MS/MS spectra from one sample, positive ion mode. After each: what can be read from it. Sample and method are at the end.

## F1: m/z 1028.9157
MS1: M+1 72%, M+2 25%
[655.5648,999] = C43H75O4+
[993.8811,974] = C65H117O6+
[994.8854,736] = C64H116NO6+
[656.5682,492]
[657.5779,421] = C43H77O4+
[995.8830,252]
[715.6573,243] = C47H87O4+
[713.6458,210] = C47H85O4+
[716.6596,157] = C46H86NO4+
[992.8712,134] = C65H116O6+•
[395.3466,107]
[261.2120,104]
[658.5987,87] = C39H80NO6+
[261.2280,81]
[259.2029,71]
[991.8640,70]
[653.5535,63]
[659.5803,60]
[321.3074,50]
[123.1150,46]
[654.5380,46]
[658.5684,45]
[714.6560,45]
[717.6710,43]
[163.1462,42]
[149.1256,39]
[975.8704,37]
[393.3344,36]
Annotation?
Ion formula probably C65H122NO7+. Confidence 0.80. RT = 8.5 min CE 20.

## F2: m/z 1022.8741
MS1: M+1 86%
[655.5632,999]
[669.5396,654] = C41H74NaO5+
[667.5193,637]
[315.2660,464] = C20H36NaO+
[729.6428,335] = C47H85O5+
[671.5570,325]
[711.6317,295] = C47H83O4+
[670.5574,294] = C37H77NNaO7+
[712.6296,282]
[711.5871,273] = C44H80NaO5+
[1005.8285,259]
[988.8131,256]
[669.5743,253]
[668.5328,249] = C41H73NaO5+•
[656.5648,216]
[1007.8467,208] = C62H114NNaO7+•
[649.5089,195]
[1006.8210,190]
[672.5701,188]
[107.0810,150]
[259.2031,137] = C16H28NaO+
[669.5009,136]
[987.8563,134]
[277.2113,129]
[988.8712,121]
[316.2514,121]
[672.5374,112]
[712.6510,100]
What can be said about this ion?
Ion formula probably C63H117NNaO7+. This ion alone may not settle the call. Confidence 0.60. RT = 8.5 min CE 20.

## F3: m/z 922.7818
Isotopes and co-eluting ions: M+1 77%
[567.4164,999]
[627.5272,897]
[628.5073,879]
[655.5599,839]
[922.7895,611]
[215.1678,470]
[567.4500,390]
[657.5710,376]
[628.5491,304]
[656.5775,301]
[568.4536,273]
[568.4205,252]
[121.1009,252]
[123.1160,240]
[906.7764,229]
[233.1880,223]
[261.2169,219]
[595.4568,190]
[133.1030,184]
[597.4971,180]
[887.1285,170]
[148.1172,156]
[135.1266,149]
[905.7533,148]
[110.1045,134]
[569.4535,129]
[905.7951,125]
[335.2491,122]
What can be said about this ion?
Ion formula C59H104NO6+; adduct and structure open. A better scan would help confirm this. RT = 8.5 min CE 20.

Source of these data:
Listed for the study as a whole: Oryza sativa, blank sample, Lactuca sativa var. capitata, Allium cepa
MS platform: Waters Xevo G2 Q-Tof
Sample metadata: tissue: seed; organism: Brassica napus
Dataset: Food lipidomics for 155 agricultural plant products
